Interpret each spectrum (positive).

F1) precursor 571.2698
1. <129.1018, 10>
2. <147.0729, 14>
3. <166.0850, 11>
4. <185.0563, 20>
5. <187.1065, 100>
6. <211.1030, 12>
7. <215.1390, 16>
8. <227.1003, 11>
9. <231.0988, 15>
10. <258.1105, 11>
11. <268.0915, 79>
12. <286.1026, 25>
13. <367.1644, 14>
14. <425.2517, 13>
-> Ion C24H39N6O10+, likely [M+H]+ of C24H38N6O10; structure open. This scan alone may not settle the call. tR 2.1 min.
Peak assignments: 215.1390: C10H19N2O3+; 211.1030: C5H15N4O5+; 129.1018: C6H13N2O+

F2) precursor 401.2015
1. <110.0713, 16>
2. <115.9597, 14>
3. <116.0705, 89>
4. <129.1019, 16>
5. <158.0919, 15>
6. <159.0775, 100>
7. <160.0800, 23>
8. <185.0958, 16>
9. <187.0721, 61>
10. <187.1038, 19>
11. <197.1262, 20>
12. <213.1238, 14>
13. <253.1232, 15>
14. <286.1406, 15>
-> Ion C17H29N4O7+, likely [M+H]+ of C17H28N4O7; structure open. This scan alone may not settle the call. tR 2.0 min.
Peak assignments: 286.1406: C12H20N3O5+; 213.1238: C10H17N2O3+; 197.1262: C5H17N4O4+; 187.0721: C7H11N2O4+; 185.0958: C13H13O+; 159.0775: C6H11N2O3+; 158.0919: C6H12N3O2+; 129.1019: C6H13N2O+; 116.0705: C5H10NO2+; 110.0713: C5H8N3+

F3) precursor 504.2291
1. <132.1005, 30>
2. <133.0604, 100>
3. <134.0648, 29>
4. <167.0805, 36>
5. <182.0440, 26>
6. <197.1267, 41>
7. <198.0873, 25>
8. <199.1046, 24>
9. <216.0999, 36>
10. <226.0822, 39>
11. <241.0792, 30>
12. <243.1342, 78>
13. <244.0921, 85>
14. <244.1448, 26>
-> Tentative composition C20H34N5O10+. This scan alone may not settle the call. tR 2.0 min.
Peak assignments: 244.1448: C14H18N3O+; 244.0921: C9H14N3O5+; 243.1342: C11H19N2O4+; 226.0822: C9H12N3O4+; 199.1046: C4H15N4O5+; 198.0873: C8H12N3O3+; 182.0440: C8H8NO4+; 167.0805: C8H11N2O2+; 133.0604: C4H9N2O3+

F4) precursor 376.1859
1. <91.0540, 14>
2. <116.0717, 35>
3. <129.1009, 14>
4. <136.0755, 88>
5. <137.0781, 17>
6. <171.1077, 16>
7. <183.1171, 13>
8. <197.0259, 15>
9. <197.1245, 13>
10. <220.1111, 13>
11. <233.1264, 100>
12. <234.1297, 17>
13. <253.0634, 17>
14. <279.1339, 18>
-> [M+H]+ of C19H25N3O5; a weak lead is Pro-Tyr-Pro, O=C(NC(Cc1ccc(O)cc1)C(=O)N1CCCC1C(=O)O)C1CCCN1 or something close to it. This scan alone may not settle the call. tR 2.4 min.
Peak assignments: 279.1339: C14H19N2O4+ (loss of C5H7NO); 220.1111: C16H14N+; 183.1171: C14H15+; 136.0755: C8H10NO+; 129.1009: C6H13N2O+; 116.0717: C5H10NO2+; 91.0540: C7H7+
Candidates for C19H25N3O5 [M+H]+, with the chance of each: Pro-Tyr-Pro, O=C(NC(Cc1ccc(O)cc1)C(=O)N1CCCC1C(=O)O)C1CCCN1: 23%; Tyr-Pro-Pro, NC(Cc1ccc(O)cc1)C(=O)N1CCCC1C(=O)N1CCCC1C(=O)O: 3%; none of these: 74%

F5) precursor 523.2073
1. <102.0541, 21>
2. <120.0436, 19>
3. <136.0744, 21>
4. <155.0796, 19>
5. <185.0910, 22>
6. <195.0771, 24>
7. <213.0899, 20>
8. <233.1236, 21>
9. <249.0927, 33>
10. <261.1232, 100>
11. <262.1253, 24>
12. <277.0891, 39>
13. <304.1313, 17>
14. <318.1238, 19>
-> Ranked ion formulas (unconfirmed): C28H31N2O8+ (87% of fragment height). If right, neutral C28H30N2O8, [M+H]+. Under C28H31N2O8+: fragment formulas: 304.1313 C20H18NO2+, 261.1232 C14H17N2O3+, 249.0927 C17H13O2+, 213.0899 C14H13O2+, 195.0771 C9H11N2O3+, 185.0910 C8H13N2O3+, 136.0744 C8H10NO+, 120.0436 C7H6NO+, 102.0541 C4H8NO2+. tR 2.3 min.

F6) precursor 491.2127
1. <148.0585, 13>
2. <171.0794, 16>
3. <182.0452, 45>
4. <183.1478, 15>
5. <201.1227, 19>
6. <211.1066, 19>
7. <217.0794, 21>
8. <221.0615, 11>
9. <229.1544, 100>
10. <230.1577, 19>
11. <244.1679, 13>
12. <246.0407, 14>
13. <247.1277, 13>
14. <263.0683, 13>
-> Ion C20H35N4O8S+, likely [M+H]+ of C20H34N4O8S; structure open. This scan alone may not settle the call. tR 2.1 min.
Peak assignments: 229.1544: C11H21N2O3+; 211.1066: C10H15N2O3+; 201.1227: C9H17N2O3+; 183.1478: C10H19N2O+; 182.0452: C8H8NO4+; 171.0794: C12H11O+

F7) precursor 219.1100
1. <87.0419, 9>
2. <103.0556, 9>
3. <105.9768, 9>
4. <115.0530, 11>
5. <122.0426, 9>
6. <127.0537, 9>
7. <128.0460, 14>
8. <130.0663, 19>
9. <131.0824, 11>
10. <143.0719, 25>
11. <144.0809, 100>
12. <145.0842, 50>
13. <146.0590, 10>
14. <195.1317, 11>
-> Tentative composition C12H15N2O2+. This scan alone may not settle the call. tR 2.4 min.
Peak assignments: 146.0590: C9H8NO+ (loss of C3H7NO); 144.0809: C10H10N+ (loss of C2H5NO2); 131.0824: C5H11N2O2+ (loss of C7H4); 130.0663: C9H8N+ (loss of C3H7NO2); 127.0537: C10H7+ (loss of C2H8N2O2); 115.0530: C9H7+; 103.0556: C8H7+

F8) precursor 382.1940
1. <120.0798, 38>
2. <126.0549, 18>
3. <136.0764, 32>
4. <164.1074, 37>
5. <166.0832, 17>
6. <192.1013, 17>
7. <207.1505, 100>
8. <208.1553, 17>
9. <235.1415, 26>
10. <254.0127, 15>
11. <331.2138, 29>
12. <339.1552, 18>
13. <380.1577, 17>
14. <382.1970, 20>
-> Not annotated. tR 2.2 min.

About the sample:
Source given for the study: environmental samples
Mass spectrometer: maXis
Preparation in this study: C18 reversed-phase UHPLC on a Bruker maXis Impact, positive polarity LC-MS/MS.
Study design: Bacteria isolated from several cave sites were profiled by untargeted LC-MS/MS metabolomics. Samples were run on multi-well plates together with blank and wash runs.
Setting: cave
Material: bacterial isolate
Dataset: Cave Bacteria Metabolic Profiling
